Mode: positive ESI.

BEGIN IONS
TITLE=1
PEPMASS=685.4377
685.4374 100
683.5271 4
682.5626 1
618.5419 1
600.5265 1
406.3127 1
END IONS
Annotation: The ion is C42H63NaO4P+. Another ion of the same compound would help confirm this. Elutes at 7.9 min.

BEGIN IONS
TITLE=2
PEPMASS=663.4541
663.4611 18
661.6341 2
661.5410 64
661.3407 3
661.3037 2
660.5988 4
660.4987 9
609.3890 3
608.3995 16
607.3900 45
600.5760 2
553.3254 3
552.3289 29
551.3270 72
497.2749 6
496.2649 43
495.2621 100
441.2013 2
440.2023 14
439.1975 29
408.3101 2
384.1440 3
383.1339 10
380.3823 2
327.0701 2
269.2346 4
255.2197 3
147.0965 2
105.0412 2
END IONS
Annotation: The ion is C42H64O4P+. A better scan would help confirm this. Elutes at 7.9 min.

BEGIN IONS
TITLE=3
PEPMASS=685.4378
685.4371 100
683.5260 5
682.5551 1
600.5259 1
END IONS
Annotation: The ion is C42H63NaO4P+. Another ion of the same compound would help confirm this. Elutes at 8.0 min.

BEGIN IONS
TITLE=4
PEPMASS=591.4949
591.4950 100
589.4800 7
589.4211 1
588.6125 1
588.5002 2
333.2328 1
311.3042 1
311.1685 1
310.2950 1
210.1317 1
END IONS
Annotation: Ranked ion formulas (unconfirmed): C32H67N2O7+ (26% of fragment height). Elutes at 8.0 min.

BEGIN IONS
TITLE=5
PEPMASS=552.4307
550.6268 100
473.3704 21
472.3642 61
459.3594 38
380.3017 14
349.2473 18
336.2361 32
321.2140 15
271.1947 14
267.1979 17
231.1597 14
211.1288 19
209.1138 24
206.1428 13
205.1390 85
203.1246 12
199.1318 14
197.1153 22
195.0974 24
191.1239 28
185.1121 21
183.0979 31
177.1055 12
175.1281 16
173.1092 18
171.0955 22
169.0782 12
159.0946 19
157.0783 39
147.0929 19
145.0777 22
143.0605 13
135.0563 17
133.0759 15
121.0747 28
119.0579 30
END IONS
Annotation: Fragments with one fitting formula: 143.0605 C9H7N2+, 133.0759 C8H9N2+. Elutes at 8.3 min.

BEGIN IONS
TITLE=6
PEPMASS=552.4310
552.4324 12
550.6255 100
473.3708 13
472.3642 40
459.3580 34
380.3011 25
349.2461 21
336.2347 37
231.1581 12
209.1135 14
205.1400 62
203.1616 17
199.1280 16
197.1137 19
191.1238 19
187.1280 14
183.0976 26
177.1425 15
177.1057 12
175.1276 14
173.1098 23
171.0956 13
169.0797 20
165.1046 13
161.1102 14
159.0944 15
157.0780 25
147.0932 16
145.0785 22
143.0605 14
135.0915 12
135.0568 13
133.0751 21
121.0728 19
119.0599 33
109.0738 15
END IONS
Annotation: Fragments with one fitting formula: 143.0605 C9H7N2+, 135.0915 C8H11N2+, 119.0599 C7H7N2+. Elutes at 8.3 min.

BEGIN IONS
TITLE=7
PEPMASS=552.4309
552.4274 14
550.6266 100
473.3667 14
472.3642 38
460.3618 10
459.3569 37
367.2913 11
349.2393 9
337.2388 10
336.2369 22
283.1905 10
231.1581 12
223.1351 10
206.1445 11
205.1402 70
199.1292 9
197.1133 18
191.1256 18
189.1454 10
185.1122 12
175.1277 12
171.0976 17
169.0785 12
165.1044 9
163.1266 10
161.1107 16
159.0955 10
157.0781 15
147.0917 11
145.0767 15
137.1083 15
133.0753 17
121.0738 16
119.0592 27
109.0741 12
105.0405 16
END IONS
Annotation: Fragments with one fitting formula: 147.0917 C9H11N2+. Elutes at 8.3 min.

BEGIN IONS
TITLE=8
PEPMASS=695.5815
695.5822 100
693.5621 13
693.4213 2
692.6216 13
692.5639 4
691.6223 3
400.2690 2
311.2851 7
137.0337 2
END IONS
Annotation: Reads as inorganic or metal-containing ion. Elutes at 8.6 min.

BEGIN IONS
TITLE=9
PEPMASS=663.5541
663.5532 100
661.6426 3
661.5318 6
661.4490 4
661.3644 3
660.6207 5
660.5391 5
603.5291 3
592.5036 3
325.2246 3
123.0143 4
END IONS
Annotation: Reads as inorganic or metal-containing ion. Elutes at 8.6 min.

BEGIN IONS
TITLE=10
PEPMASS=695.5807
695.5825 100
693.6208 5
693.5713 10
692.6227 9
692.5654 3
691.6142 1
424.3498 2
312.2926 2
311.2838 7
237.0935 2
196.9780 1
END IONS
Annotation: Reads as inorganic or metal-containing ion. Elutes at 8.6 min.

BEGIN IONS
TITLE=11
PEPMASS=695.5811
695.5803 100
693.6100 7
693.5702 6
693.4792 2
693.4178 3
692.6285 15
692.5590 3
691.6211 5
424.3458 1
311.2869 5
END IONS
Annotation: Reads as inorganic or metal-containing ion. Elutes at 8.6 min.

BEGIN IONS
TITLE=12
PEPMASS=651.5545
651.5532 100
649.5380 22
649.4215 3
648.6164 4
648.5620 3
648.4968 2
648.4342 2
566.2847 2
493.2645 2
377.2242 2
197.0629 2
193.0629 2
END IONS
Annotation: Reads as inorganic or metal-containing ion. Elutes at 8.6 min.

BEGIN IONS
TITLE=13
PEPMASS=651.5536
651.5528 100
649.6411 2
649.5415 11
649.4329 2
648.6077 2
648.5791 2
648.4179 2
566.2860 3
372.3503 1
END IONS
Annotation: Reads as inorganic or metal-containing ion. Elutes at 8.6 min.

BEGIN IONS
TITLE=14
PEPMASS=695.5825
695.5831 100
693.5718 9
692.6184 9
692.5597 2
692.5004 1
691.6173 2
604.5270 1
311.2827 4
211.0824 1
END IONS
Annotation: Reads as inorganic or metal-containing ion. A better scan would help confirm this. Elutes at 8.6 min.

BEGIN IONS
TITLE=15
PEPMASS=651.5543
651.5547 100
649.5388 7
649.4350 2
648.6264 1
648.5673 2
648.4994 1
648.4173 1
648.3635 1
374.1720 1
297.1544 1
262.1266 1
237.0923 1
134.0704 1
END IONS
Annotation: Reads as inorganic or metal-containing ion. A better scan would help confirm this. Elutes at 8.7 min.

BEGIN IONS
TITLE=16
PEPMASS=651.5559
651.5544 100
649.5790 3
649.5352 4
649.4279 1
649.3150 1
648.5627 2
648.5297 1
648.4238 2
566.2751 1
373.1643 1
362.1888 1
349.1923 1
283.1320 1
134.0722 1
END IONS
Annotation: Reads as inorganic or metal-containing ion. A better scan would help confirm this. Elutes at 8.7 min.

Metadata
Organism or sample type: Moorena bouillonii
Acquired on: impact HD
Material: cyanobacterial biomass
Setting: Papua New Guinea
Extract: dichloromethane-methanol (2:1)
Latitude and longitude as deposited: 10.55 S, 151.04 E
Shrimp association: shrimp
Dataset: Moorena bouillonii extracts
